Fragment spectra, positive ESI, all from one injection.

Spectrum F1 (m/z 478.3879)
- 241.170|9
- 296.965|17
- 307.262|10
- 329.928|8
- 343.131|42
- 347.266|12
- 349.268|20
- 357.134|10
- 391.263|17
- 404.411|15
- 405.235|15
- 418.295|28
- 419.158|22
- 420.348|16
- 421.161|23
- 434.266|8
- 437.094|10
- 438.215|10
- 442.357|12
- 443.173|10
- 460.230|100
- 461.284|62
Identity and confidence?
Tentative composition C29H52NO4+. This scan alone may not settle the call. Much of the strong signal is not assigned to this ion. Retention 28.5 min.

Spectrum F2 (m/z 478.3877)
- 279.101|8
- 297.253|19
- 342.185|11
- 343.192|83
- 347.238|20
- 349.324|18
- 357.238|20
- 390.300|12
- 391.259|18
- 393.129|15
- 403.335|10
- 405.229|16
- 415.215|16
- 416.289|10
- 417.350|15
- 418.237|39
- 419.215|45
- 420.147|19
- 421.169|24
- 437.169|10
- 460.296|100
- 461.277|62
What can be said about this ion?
Tentative composition C29H52NO4+. This scan alone may not settle the call. Much of the strong signal is not assigned to this ion. Retention 29.9 min.

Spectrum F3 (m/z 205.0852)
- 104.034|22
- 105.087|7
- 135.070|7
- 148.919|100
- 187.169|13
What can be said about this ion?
Tentative composition C12H13O3+. This scan alone may not settle the call. Much of the strong signal is not assigned to this ion. Retention 27.0 min.

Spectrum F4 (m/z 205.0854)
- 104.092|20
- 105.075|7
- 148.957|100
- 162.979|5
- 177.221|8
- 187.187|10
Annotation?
Tentative composition C12H13O3+. This scan alone may not settle the call. Much of the strong signal is not assigned to this ion. Retention 29.7 min.

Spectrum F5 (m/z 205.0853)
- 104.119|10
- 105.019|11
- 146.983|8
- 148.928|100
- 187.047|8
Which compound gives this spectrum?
Tentative composition C12H13O3+. This scan alone may not settle the call. Much of the strong signal is not assigned to this ion. Retention 28.9 min.

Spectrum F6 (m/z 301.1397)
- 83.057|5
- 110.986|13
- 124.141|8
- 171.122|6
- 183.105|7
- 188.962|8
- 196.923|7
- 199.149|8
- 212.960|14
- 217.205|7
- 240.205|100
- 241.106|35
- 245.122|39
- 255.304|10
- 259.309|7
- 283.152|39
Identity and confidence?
Composition C16H22NaO4+; not identified further. This ion alone may not settle the call. Retention 26.4 min.

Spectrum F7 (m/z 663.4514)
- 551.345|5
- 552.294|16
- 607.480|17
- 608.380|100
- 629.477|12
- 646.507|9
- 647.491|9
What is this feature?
Composition C42H64O4P+; not identified further. This scan alone may not settle the call. Much of the strong signal is not assigned to this ion. Retention 26.7 min.

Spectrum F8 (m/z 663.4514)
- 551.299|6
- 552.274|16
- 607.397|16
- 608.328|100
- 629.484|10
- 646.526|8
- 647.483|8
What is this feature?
Composition C42H64O4P+; not identified further. This scan alone may not settle the call. Much of the strong signal is not assigned to this ion. Retention 27.6 min.

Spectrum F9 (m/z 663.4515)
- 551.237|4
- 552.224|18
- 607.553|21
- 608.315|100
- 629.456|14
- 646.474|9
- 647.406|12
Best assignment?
Composition C42H64O4P+; not identified further. This scan alone may not settle the call. Much of the strong signal is not assigned to this ion. Retention 26.3 min.

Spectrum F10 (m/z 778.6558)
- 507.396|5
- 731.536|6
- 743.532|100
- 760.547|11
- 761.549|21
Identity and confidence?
Tentative composition C47H88NO7+. This scan alone may not settle the call. Much of the strong signal is not assigned to this ion. Retention 26.4 min.

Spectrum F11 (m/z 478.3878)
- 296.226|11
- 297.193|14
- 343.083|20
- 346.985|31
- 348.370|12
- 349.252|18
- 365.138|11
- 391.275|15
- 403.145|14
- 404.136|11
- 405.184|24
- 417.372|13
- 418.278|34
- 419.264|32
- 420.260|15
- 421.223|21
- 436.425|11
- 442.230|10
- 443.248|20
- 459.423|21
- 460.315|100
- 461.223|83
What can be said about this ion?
Tentative composition C29H52NO4+. This scan alone may not settle the call. Much of the strong signal is not assigned to this ion. Retention 26.3 min.

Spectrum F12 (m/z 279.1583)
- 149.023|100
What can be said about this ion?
C16H23O4+; most likely C16H22O4 as [M+H]+. No structure assigned. Retention 29.2 min.
Annotated peaks: 149.023 = C8H5O3+
Ranked candidates for C16H22O4 [M+H]+: Diisobutyl phthalate, CC(C)COC(=O)c1ccccc1C(=O)OCC(C)C, p=0.26; Octyl hydrogen phthalate, CCCCCCCCOC(=O)c1ccccc1C(=O)O, p=0.05; Dibutyl phthalate, CCCCOC(=O)c1ccccc1C(=O)OCCCC, p=0.05; other, p=0.64

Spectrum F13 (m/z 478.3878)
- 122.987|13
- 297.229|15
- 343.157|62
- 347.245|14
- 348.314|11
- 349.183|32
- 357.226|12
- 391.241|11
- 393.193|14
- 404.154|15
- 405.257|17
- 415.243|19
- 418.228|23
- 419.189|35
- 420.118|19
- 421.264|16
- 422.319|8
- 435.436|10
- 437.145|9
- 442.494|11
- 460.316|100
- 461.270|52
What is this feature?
Tentative composition C29H52NO4+. This scan alone may not settle the call. Much of the strong signal is not assigned to this ion. Retention 29.0 min.

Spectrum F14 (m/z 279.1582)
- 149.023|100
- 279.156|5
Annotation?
C16H23O4+; most likely C16H22O4 as [M+H]+. No structure assigned. Likely class: Benzene and substituted derivatives. This scan alone may not settle the call. Retention 30.0 min.
Annotated peaks: 149.023 = C8H5O3+
Ranked candidates for C16H22O4 [M+H]+: Octyl hydrogen phthalate, CCCCCCCCOC(=O)c1ccccc1C(=O)O, p=0.22; Diisobutyl phthalate, CC(C)COC(=O)c1ccccc1C(=O)OCC(C)C, p=0.05; Dibutyl phthalate, CCCCOC(=O)c1ccccc1C(=O)OCCCC, p=0.05; other, p=0.68

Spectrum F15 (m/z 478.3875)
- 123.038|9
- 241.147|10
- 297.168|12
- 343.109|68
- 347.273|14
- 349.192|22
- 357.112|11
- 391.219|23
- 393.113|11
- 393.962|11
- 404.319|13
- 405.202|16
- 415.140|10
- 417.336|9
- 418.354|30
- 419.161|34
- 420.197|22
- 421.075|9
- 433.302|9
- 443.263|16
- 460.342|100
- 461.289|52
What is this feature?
Tentative composition C29H52NO4+. This scan alone may not settle the call. Much of the strong signal is not assigned to this ion. Retention 29.4 min.

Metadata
Mass spectrometer: LTQ Velos ETD
Run type: blank
Method: LC-MS/MS lipidomics, positive mode
Study: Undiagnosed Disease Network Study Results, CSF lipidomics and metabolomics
